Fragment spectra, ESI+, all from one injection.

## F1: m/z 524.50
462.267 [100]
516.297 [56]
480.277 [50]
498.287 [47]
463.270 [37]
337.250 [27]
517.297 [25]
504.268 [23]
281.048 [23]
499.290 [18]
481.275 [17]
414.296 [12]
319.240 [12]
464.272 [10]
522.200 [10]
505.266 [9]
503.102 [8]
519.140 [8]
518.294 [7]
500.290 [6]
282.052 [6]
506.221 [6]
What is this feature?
Reads as siloxane background ion. This scan alone may not settle the call. Observed at 11.8 min.

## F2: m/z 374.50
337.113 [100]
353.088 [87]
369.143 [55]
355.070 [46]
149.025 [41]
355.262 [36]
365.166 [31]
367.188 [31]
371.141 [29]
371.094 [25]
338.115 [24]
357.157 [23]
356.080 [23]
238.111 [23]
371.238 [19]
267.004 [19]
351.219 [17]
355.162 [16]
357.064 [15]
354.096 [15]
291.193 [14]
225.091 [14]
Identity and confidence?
Reads as siloxane background ion. This scan alone may not settle the call. Observed at 11.8 min.

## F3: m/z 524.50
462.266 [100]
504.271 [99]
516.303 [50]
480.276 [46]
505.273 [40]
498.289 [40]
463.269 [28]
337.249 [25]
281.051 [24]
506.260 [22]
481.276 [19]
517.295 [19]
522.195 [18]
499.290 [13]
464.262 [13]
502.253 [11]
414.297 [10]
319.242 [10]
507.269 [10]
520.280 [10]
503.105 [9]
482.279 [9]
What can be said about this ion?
Reads as siloxane background ion. This scan alone may not settle the call. Observed at 11.8 min.

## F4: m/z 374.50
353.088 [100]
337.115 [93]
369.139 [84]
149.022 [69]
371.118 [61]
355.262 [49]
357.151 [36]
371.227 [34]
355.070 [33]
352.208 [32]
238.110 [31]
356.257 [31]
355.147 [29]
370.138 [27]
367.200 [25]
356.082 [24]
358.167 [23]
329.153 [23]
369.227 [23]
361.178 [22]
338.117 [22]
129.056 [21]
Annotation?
Reads as siloxane background ion. This scan alone may not settle the call. Observed at 11.8 min.

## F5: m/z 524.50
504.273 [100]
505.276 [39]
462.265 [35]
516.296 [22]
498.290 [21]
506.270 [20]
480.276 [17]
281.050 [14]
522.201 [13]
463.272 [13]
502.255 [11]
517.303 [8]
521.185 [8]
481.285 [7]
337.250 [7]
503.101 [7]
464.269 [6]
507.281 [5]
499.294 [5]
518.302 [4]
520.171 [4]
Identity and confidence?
Reads as siloxane background ion. This scan alone may not settle the call. Observed at 11.8 min.

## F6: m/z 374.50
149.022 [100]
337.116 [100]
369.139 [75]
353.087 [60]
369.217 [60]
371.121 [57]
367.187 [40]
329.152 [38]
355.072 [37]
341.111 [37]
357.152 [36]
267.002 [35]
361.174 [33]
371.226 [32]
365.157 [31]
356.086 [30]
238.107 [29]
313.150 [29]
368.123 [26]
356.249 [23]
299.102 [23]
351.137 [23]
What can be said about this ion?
Reads as siloxane background ion. This scan alone may not settle the call. Observed at 11.8 min.

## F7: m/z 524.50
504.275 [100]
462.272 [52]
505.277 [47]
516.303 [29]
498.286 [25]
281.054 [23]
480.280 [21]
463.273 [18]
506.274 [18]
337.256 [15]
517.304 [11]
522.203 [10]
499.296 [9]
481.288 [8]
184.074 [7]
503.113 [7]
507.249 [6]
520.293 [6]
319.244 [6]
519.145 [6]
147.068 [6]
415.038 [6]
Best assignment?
Reads as siloxane background ion. This scan alone may not settle the call. Observed at 11.8 min.

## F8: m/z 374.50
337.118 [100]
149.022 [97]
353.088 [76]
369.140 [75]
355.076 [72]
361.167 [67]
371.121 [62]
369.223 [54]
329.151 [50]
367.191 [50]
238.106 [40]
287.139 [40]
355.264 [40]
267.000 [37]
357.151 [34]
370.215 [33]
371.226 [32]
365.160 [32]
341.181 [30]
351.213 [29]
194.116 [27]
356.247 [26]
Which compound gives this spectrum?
Reads as siloxane background ion. This scan alone may not settle the call. Observed at 11.8 min.

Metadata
Organism: Homo sapiens
Mass spectrometer: TripleTOF 5600+
Sample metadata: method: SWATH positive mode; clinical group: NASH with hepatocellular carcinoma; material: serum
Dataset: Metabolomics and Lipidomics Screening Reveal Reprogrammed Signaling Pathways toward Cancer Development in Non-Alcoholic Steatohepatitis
